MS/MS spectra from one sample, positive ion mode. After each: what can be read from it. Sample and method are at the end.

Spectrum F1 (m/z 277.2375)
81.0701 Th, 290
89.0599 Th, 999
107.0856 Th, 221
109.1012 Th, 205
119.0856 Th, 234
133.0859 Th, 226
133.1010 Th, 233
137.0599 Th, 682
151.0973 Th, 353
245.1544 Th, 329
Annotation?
Tentatively 2-[2-(2-nonoxyethoxy)ethoxy]ethanol, CCCCCCCCCOCCOCCOCCO or a related isomer (C15H32O4, [M+H]+). Confidence 0.51. Eluted at 9.9 min.
Chance of each structure for C15H32O4 [M+H]+: 2-[2-(2-nonoxyethoxy)ethoxy]ethanol, CCCCCCCCCOCCOCCOCCO (0.25); not listed (0.75)
Assigned peaks: 81.0701: C6H9+ loss of C9H24O4; 107.0856: C8H11+ loss of C7H22O4; 109.1012: C8H13+ loss of C7H20O4; 119.0856: C9H11+ loss of C6H22O4; 133.1010: C10H13+ loss of C5H20O4; 151.0973: C6H15O4+ loss of C9H18

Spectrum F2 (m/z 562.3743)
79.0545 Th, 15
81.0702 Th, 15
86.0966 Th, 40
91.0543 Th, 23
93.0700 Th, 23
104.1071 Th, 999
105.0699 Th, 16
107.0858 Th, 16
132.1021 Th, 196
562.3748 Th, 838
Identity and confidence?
Ion formula probably C32H52NO7+. Likely class: Glycerolipids. Confidence 0.85. Eluted at 9.8 min.
Assigned peaks: 104.1071: C5H14NO+; 132.1021: C6H14NO2+; 562.3748: C32H52NO7+ (precursor)

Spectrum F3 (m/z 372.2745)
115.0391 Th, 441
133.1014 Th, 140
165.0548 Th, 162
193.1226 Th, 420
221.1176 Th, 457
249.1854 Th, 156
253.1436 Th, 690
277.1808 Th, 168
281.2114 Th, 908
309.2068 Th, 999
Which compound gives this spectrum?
Ion C20H38NO5+, likely [M+NH4]+ of C20H34O5; structure open. Confidence 0.90. Eluted at 9.8 min.
Assigned peaks: 115.0391: C5H7O3+; 133.1014: C10H13+; 165.0548: C9H9O3+; 193.1226: C12H17O2+ loss of C8H21NO3; 277.1808: C17H25O3+ loss of C3H13NO2; 281.2114: C17H29O3+ loss of C3H9NO2; 309.2068: C18H29O4+ loss of C2H9NO

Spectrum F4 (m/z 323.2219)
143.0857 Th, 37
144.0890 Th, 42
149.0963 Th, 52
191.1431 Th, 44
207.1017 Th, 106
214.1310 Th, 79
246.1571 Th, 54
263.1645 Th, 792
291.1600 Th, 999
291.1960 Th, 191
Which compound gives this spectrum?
Ion formula C19H31O4+; adduct and structure open. A better scan would help confirm this. Confidence 0.98. Eluted at 10.1 min.
Assigned peaks: 149.0963: C10H13O+ loss of C9H18O3; 191.1431: C13H19O+ loss of C6H12O3; 207.1017: C12H15O3+ loss of C7H16O; 263.1645: C16H23O3+ loss of C3H8O; 291.1960: C18H27O3+ loss of CH4O

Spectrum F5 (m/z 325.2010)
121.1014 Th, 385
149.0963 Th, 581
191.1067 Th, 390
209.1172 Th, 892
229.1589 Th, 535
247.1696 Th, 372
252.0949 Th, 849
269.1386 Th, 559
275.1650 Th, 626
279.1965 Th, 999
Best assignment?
Ion C18H29O5+, likely [M+H]+ of C18H28O5; structure open. Confidence 0.87. Eluted at 9.9 min.
Assigned peaks: 121.1014: C9H13+; 149.0963: C10H13O+ loss of C8H16O4; 191.1067: C12H15O2+ loss of C6H14O3; 209.1172: C12H17O3+ loss of C6H12O2; 229.1589: C16H21O+ loss of C2H8O4; 247.1696: C16H23O2+ loss of C2H6O3; 269.1386: C14H21O5+ loss of C4H8; 275.1650: C17H23O3+ loss of CH6O2; 279.1965: C17H27O3+ loss of CH2O2

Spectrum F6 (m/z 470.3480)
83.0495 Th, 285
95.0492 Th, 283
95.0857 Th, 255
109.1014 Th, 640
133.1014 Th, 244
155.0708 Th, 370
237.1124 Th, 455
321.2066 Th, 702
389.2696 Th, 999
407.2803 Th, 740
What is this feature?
Ion formula probably C26H48NO6+. Confidence 0.75. Eluted at 10.1 min.
Assigned peaks: 83.0495: C5H7O+; 95.0492: C6H7O+; 95.0857: C7H11+; 109.1014: C8H13+; 133.1014: C10H13+; 155.0708: C8H11O3+; 237.1124: C13H17O4+; 389.2696: C24H37O4+ loss of C2H11NO2; 407.2803: C24H39O5+ loss of C2H9NO

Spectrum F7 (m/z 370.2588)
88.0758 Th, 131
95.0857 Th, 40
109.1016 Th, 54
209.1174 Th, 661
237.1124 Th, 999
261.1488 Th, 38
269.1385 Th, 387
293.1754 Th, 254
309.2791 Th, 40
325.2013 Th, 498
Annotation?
Ion formula probably C20H36NO5+. Confidence 0.58. Eluted at 10.0 min.
Assigned peaks: 95.0857: C7H11+; 109.1016: C8H13+; 209.1174: C12H17O3+ loss of C8H19NO2; 269.1385: C14H21O5+ loss of C6H15N; 293.1754: C17H25O4+ loss of C3H11NO; 325.2013: C18H29O5+ loss of C2H7N

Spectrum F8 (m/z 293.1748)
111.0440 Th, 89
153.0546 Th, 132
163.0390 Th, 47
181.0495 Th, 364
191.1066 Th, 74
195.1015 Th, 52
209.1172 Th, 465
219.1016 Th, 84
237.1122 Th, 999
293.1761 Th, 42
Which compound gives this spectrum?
Ion C17H25O4+, likely [M+H]+ of C17H24O4; structure open. Confidence 0.84. Eluted at 10.0 min.
Assigned peaks: 111.0440: C6H7O2+ loss of C11H18O2; 153.0546: C8H9O3+ loss of C9H16O; 163.0390: C9H7O3+ loss of C8H18O; 181.0495: C9H9O4+ loss of C8H16; 191.1066: C12H15O2+ loss of C5H10O2; 195.1015: C11H15O3+ loss of C6H10O; 209.1172: C12H17O3+ loss of C5H8O; 219.1016: C13H15O3+ loss of C4H10O; 237.1122: C13H17O4+ loss of C4H8; 293.1761: C17H25O4+ (precursor)

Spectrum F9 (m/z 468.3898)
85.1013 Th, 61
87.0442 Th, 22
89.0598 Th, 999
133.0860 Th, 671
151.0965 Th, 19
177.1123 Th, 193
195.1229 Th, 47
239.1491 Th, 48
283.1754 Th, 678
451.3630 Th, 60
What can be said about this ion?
Ion C24H54NO7+, likely [M+NH4]+ of C24H50O7; structure open. Confidence 0.84. Eluted at 10.5 min.
Chance of each structure for C24H50O7 [M+NH4]+: Hexaethylene glycol monododecyl ether, CCCCCCCCCCCCOCCOCCOCCOCCOCCOCCO (0.35); CCCCCCCCCCC(C)OCCOCCOCCOCCOCCOCCO (in silico) (0.05); not listed (0.60)
Assigned peaks: 85.1013: C6H13+; 195.1229: C8H19O5+; 239.1491: C10H23O6+; 283.1754: C12H27O7+ loss of C12H27N; 451.3630: C24H51O7+ loss of NH3

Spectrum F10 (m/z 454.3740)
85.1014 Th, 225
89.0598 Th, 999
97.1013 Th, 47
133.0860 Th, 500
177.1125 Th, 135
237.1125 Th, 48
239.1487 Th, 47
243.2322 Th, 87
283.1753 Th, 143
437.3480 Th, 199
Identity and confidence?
Tentatively CCCCCCCCCCCOCCOCCOCCOCCOCCOCCO or a related isomer (C23H48O7, [M+NH4]+). Likely class: Organooxygen compounds. Confidence 0.65. Eluted at 10.5 min.
Chance of each structure for C23H48O7 [M+NH4]+: CCCCCCCCCCCOCCOCCOCCOCCOCCOCCO (0.65); not listed (0.35)
Assigned peaks: 85.1014: C6H13+; 89.0598: C4H9O2+; 97.1013: C7H13+; 133.0860: C6H13O3+; 177.1125: C8H17O4+; 239.1487: C10H23O6+; 243.2322: C15H31O2+; 283.1753: C12H27O7+ loss of C11H25N; 437.3480: C23H49O7+ loss of NH3

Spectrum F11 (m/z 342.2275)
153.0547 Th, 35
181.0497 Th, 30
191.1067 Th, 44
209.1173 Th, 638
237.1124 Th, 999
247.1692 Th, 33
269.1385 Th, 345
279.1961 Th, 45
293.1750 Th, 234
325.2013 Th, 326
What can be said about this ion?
Ion C18H32NO5+, likely [M+NH4]+ of C18H28O5; structure open. Confidence 0.95. Eluted at 10.0 min.
Assigned peaks: 209.1173: C12H17O3+ loss of C6H15NO2; 269.1385: C14H21O5+ loss of C4H11N; 279.1961: C17H27O3+ loss of CH5NO2; 293.1750: C17H25O4+ loss of CH7NO; 325.2013: C18H29O5+ loss of NH3

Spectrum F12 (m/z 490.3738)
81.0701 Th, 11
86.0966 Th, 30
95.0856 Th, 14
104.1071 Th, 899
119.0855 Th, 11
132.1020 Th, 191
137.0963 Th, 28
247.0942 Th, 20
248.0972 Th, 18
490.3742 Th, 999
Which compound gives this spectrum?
Likely LDGCC 16:0, CCCCCCCCCCCCCCCC(=O)OCC(O)COC(OCC[N+](C)(C)C)C(=O)[O-] or a close isomer (C26H51NO7, [M+H]+). Confidence 0.83. Eluted at 10.0 min.
Chance of each structure for C26H51NO7 [M+H]+: LDGCC 16:0, CCCCCCCCCCCCCCCC(=O)OCC(O)COC(OCC[N+](C)(C)C)C(=O)[O-] (0.83); not listed (0.17)
Assigned peaks: 104.1071: C5H14NO+; 132.1020: C6H14NO2+; 490.3742: C26H52NO7+ (precursor)

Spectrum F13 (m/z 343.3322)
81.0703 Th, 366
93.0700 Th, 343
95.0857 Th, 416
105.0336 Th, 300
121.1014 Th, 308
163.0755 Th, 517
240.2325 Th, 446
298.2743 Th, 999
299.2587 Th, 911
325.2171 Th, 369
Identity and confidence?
Ion formula probably C20H43N2O2+. The call may need more than this one scan. Confidence 0.60. Eluted at 10.2 min.
Assigned peaks: 81.0703: C6H9+; 93.0700: C7H9+; 95.0857: C7H11+; 121.1014: C9H13+; 240.2325: C15H30NO+ loss of C5H13NO; 298.2743: C18H36NO2+ loss of C2H7N

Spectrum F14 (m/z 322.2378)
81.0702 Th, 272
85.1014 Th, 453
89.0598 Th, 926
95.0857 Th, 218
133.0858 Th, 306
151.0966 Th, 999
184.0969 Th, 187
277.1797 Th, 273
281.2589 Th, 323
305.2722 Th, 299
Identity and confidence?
Ion formula probably C19H32NO3+. Confidence 0.85. Eluted at 10.4 min.
Assigned peaks: 81.0702: C6H9+; 85.1014: C6H13+; 95.0857: C7H11+; 184.0969: C9H14NO3+ loss of C10H18; 277.1797: C17H25O3+ loss of C2H7N

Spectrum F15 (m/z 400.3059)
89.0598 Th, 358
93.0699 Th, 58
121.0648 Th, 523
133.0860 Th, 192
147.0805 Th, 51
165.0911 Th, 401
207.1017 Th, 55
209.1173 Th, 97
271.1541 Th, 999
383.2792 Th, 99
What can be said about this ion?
Likely Triton X-45(n=4), CC(C)(C)CC(C)(C)c1ccc(OCCOCCOCCOCCO)cc1 (C22H38O5, [M+NH4]+). Likely class: Benzene and substituted derivatives. Confidence 0.79. Eluted at 10.3 min.
Chance of each structure for C22H38O5 [M+NH4]+: Triton X-45(n=4), CC(C)(C)CC(C)(C)c1ccc(OCCOCCOCCOCCO)cc1 (0.79); not listed (0.21)
Assigned peaks: 93.0699: C7H9+; 121.0648: C8H9O+; 147.0805: C10H11O+; 165.0911: C10H13O2+; 207.1017: C12H15O3+ loss of C10H27NO2; 209.1173: C12H17O3+ loss of C10H25NO2; 271.1541: C14H23O5+ loss of C8H19N; 383.2792: C22H39O5+ loss of NH3

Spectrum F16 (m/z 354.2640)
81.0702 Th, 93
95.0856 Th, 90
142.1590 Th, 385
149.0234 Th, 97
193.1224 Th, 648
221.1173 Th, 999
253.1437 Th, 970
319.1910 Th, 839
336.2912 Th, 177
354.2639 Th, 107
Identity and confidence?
Ion formula C20H36NO4+; adduct and structure open. Eluted at 10.4 min.

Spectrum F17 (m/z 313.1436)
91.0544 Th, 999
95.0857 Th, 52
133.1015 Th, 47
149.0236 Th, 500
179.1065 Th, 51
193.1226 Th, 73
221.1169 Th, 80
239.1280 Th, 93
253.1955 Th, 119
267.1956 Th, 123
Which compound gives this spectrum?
Tentatively Benzyl butyl phthalate, CCCCOC(=O)c1ccccc1C(=O)OCc1ccccc1 or a related isomer (C19H20O4, [M+H]+). Confidence 0.61. Eluted at 10.4 min.
Chance of each structure for C19H20O4 [M+H]+: Benzyl butyl phthalate, CCCCOC(=O)c1ccccc1C(=O)OCc1ccccc1 (0.61); not listed (0.39)
Assigned peaks: 91.0544: C7H7+; 95.0857: C7H11+; 133.1015: C10H13+ loss of C9H8O4; 149.0236: C8H5O3+ loss of C11H16O; 179.1065: C11H15O2+ loss of C8H6O2; 193.1226: C12H17O2+ loss of C7H4O2; 221.1169: C13H17O3+ loss of C6H4O

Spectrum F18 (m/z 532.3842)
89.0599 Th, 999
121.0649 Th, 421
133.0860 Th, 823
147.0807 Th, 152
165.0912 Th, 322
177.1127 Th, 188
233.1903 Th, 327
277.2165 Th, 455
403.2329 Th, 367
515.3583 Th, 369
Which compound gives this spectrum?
Likely CC(C)(C)CC(C)(C)c1ccc(OCCOCCOCCOCCOCCOCCOCCO)cc1 (C28H50O8, [M+NH4]+). Likely class: Benzene and substituted derivatives. Confidence 0.78. Eluted at 10.3 min.
Chance of each structure for C28H50O8 [M+NH4]+: CC(C)(C)CC(C)(C)c1ccc(OCCOCCOCCOCCOCCOCCOCCO)cc1 (0.78); not listed (0.22)
Assigned peaks: 121.0649: C8H9O+; 147.0807: C10H11O+; 165.0912: C10H13O2+; 233.1903: C16H25O+; 277.2165: C18H29O2+; 403.2329: C20H35O8+ loss of C8H19N; 515.3583: C28H51O8+ loss of NH3

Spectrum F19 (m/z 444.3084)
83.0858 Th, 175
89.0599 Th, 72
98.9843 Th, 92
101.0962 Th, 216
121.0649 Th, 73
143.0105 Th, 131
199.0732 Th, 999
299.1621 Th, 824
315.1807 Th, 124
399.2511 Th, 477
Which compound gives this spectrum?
Ion C20H47NO7P+, likely [M+NH4]+ of C20H43O7P; structure open. Confidence 0.83. Eluted at 10.3 min.
Chance of each structure for C20H43O7P [M+NH4]+: CCCCCCOCCOP(=O)(OCCOCCCC)OCCOCCCC (in silico) (0.10); not listed (0.90)
Assigned peaks: 83.0858: C6H11+; 89.0599: C4H9O2+; 98.9843: H4O4P+; 101.0962: C6H13O+; 121.0649: C8H9O+; 143.0105: C2H8O5P+; 199.0732: C6H16O5P+; 299.1621: C12H28O6P+ loss of C8H19NO; 399.2511: C18H40O7P+ loss of C2H7N

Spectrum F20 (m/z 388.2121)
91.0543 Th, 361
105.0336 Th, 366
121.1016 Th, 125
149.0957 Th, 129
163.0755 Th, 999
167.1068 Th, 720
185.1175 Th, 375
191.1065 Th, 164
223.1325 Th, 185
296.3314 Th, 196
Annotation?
Ion C22H30NO5+, likely [M+NH4]+ of C22H26O5; structure open. Confidence 0.73. Eluted at 10.3 min.
Assigned peaks: 91.0543: C7H7+; 105.0336: C7H5O+; 121.1016: C9H13+; 149.0957: C10H13O+; 163.0755: C10H11O2+; 167.1068: C10H15O2+; 185.1175: C10H17O3+; 191.1065: C12H15O2+ loss of C10H15NO3; 223.1325: C13H19O3+ loss of C9H11NO2

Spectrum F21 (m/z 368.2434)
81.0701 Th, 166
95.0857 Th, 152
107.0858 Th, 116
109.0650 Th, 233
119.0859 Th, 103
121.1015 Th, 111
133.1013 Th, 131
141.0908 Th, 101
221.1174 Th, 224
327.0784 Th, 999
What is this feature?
Ion C20H34NO5+, likely [M+NH4]+ of C20H30O5; structure open. Confidence 0.92. Eluted at 10.1 min.
Assigned peaks: 81.0701: C6H9+; 95.0857: C7H11+; 107.0858: C8H11+; 109.0650: C7H9O+; 119.0859: C9H11+; 121.1015: C9H13+; 133.1013: C10H13+; 141.0908: C8H13O2+; 221.1174: C13H17O3+ loss of C7H17NO2

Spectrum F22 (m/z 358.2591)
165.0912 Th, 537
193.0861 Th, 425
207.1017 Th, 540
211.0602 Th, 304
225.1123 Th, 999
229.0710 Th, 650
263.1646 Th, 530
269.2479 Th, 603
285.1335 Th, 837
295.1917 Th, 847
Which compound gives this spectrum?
Ion C19H36NO5+, likely [M+NH4]+ of C19H32O5; structure open. A better scan would help confirm this. Confidence 0.92. Eluted at 9.9 min.
Assigned peaks: 165.0912: C10H13O2+ loss of C9H23NO3; 193.0861: C11H13O3+ loss of C8H23NO2; 263.1646: C16H23O3+ loss of C3H13NO2; 269.2479: C17H33O2+ loss of C2H3NO3

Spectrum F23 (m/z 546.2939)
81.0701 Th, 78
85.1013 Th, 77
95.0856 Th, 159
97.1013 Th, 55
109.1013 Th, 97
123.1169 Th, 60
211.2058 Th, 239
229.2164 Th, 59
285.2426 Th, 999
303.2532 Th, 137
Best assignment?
A weak lead: SQMG 14:0, C23H44O11S, [M+NH4]+. Confidence 0.67. Eluted at 10.0 min.
Assigned peaks: 81.0701: C6H9+; 85.1013: C6H13+; 95.0856: C7H11+; 97.1013: C7H13+; 109.1013: C8H13+; 123.1169: C9H15+; 211.2058: C14H27O+; 229.2164: C14H29O2+; 285.2426: C17H33O3+; 303.2532: C17H35O4+

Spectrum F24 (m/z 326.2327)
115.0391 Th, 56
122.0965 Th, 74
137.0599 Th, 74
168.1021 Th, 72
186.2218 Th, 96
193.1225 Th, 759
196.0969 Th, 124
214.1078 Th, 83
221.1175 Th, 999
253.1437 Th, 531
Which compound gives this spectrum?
Ion C18H32NO4+, likely [M+NH4]+ of C18H28O4; structure open. Confidence 0.82. Eluted at 10.4 min.
Assigned peaks: 115.0391: C5H7O3+; 137.0599: C8H9O2+ loss of C10H23NO2; 168.1021: C9H14NO2+ loss of C9H18O2; 186.2218: C12H28N+ loss of C6H4O4; 193.1225: C12H17O2+ loss of C6H15NO2; 196.0969: C10H14NO3+ loss of C8H18O; 214.1078: C10H16NO4+ loss of C8H16; 253.1437: C14H21O4+ loss of C4H11N

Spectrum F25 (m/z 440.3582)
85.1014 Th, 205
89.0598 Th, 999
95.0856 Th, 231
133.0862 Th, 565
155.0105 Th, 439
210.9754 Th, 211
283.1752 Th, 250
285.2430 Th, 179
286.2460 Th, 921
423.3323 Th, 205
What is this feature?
Ion formula probably C22H50NO7+. Confidence 0.57. Eluted at 10.2 min.
Chance of each structure for C22H46O7 [M+NH4]+: CCCCCCCCCCOCCOCCOCCOCCOCCOCCO (0.29); not listed (0.71)
Assigned peaks: 85.1014: C6H13+; 89.0598: C4H9O2+; 95.0856: C7H11+; 133.0862: C6H13O3+; 283.1752: C12H27O7+ loss of C10H23N; 423.3323: C22H47O7+ loss of NH3

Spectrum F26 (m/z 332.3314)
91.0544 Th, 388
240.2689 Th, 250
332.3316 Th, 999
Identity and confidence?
Benzyl-dimethyl-tetradecylammonium, CCCCCCCCCCCCCC[N+](C)(C)Cc1ccccc1 or a close isomer (C23H42N, [M]+). Likely class: Benzene and substituted derivatives. Confidence 0.97. Eluted at 10.1 min.
Chance of each structure for C23H42N [M]+: Benzyl-dimethyl-tetradecylammonium, CCCCCCCCCCCCCC[N+](C)(C)Cc1ccccc1 (0.97); not listed (0.03)
Assigned peaks: 91.0544: C7H7+; 240.2689: C16H34N+ loss of C7H8; 332.3316: C23H42N+ (precursor)

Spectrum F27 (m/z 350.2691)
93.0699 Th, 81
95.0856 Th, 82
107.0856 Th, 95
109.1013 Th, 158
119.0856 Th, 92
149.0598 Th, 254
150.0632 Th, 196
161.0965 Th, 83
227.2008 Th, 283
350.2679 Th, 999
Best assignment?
Ion C21H36NO3+, likely [M+NH4]+ of C21H32O3; structure open. Confidence 0.84. Eluted at 10.3 min.
Assigned peaks: 93.0699: C7H9+; 95.0856: C7H11+; 107.0856: C8H11+; 109.1013: C8H13+; 119.0856: C9H11+; 149.0598: C9H9O2+; 161.0965: C11H13O+ loss of C10H23NO2; 227.2008: C14H27O2+ loss of C7H9NO; 350.2679: C21H36NO3+ (precursor)

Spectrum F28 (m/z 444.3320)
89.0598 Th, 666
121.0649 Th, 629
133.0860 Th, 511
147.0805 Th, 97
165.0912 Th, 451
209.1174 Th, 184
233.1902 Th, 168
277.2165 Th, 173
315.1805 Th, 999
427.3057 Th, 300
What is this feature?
Likely CC(C)(C)CC(C)(C)c1ccc(OCCOCCOCCOCCOCCO)cc1 (C24H42O6, [M+NH4]+). Likely class: Benzene and substituted derivatives. Confidence 0.77. Eluted at 10.3 min.
Chance of each structure for C24H42O6 [M+NH4]+: CC(C)(C)CC(C)(C)c1ccc(OCCOCCOCCOCCOCCO)cc1 (0.77); not listed (0.23)
Assigned peaks: 121.0649: C8H9O+; 147.0805: C10H11O+; 165.0912: C10H13O2+; 209.1174: C12H17O3+; 233.1902: C16H25O+; 315.1805: C16H27O6+ loss of C8H19N; 427.3057: C24H43O6+ loss of NH3

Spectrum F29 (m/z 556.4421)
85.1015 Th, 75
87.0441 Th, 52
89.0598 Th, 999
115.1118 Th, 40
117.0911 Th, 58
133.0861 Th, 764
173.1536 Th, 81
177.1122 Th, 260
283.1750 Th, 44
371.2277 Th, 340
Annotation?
Likely Octaethylene glycol monododecyl ether, CCCCCCCCCCCCOCCOCCOCCOCCOCCOCCOCCOCCO or a close isomer (C28H58O9, [M+NH4]+). Likely class: Organooxygen compounds. Confidence 0.72. Eluted at 10.5 min.
Chance of each structure for C28H58O9 [M+NH4]+: Octaethylene glycol monododecyl ether, CCCCCCCCCCCCOCCOCCOCCOCCOCCOCCOCCOCCO (0.72); not listed (0.28)
Assigned peaks: 85.1015: C6H13+; 87.0441: C4H7O2+; 89.0598: C4H9O2+; 117.0911: C6H13O2+; 133.0861: C6H13O3+; 173.1536: C10H21O2+; 177.1122: C8H17O4+; 283.1750: C12H27O7+; 371.2277: C16H35O9+ loss of C12H27N

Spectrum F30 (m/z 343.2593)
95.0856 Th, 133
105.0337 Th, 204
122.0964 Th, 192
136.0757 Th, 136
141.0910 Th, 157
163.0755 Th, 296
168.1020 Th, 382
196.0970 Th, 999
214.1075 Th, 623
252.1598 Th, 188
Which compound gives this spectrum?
Ion C18H35N2O4+, likely [M+NH4]+ of C18H31NO4; structure open. Confidence 0.96. Eluted at 10.4 min.
Assigned peaks: 95.0856: C7H11+; 105.0337: C7H5O+; 122.0964: C8H12N+; 136.0757: C8H10NO+; 141.0910: C8H13O2+; 163.0755: C10H11O2+ loss of C8H24N2O2; 168.1020: C9H14NO2+ loss of C9H21NO2; 214.1075: C10H16NO4+ loss of C8H19N

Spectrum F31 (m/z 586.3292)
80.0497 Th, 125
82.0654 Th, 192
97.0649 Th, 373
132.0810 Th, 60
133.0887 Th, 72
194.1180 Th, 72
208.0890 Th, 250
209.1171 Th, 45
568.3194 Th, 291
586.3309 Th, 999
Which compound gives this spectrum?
Precursor loses H2O to 568.3194. Fragments with one fitting formula: 132.0810 C9H10N+, 97.0649 C6H9O+, 82.0654 C5H8N+, 80.0497 C5H6N+. Candidate ion formulas, none certain: C34H49ClNO5+ (score 0.14, explains 97%); C25H53N3O8PS+ (score 0.08, explains 97%). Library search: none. Eluted at 10.3 min.

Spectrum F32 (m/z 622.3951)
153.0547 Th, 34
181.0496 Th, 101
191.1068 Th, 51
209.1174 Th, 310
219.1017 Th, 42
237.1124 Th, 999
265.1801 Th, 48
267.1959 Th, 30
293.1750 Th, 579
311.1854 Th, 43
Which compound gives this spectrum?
Ion formula probably C34H56NO9+. Confidence 0.55. Eluted at 10.4 min.
Assigned peaks: 181.0496: C9H9O4+; 191.1068: C12H15O2+; 209.1174: C12H17O3+; 219.1017: C13H15O3+; 237.1124: C13H17O4+; 265.1801: C16H25O3+; 293.1750: C17H25O4+; 311.1854: C17H27O5+

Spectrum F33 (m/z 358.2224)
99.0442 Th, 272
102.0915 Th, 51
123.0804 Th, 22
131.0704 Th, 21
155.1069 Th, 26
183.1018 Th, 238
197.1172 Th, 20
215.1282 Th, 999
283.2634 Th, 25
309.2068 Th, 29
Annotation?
Ion C18H32NO6+, likely [M+NH4]+ of C18H28O6; structure open. A better scan would help confirm this. Confidence 0.82. Eluted at 10.0 min.
Assigned peaks: 99.0442: C5H7O2+; 183.1018: C10H15O3+ loss of C8H17NO3; 215.1282: C11H19O4+ loss of C7H13NO2

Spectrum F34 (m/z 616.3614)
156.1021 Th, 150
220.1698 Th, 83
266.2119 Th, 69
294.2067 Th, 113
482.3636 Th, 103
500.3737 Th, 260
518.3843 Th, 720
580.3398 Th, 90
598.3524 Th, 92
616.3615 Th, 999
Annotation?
Precursor loses 2 H2O to 580.3398, H3PO4 to 518.3843. Fragments with one fitting formula: 156.1021 C8H14NO2+. Candidate ion formulas, none certain: C33H55KNO7+ (score 0.29, explains 100%). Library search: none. Eluted at 9.9 min.

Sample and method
Source given for the study: Ocean Environmental Samples
MS platform: Q Exactive
Study design: Ocean environmental samples from a CCE P2107 cruise were analysed by LC-MS on a Q Exactive, with domoic acid and related toxin standards.
Method: Q Exactive
Setting: ocean, CCE P2107 cruise
Dataset: 220420 CCEP2107JA EnvMetabOrbi
Tags: Ocean
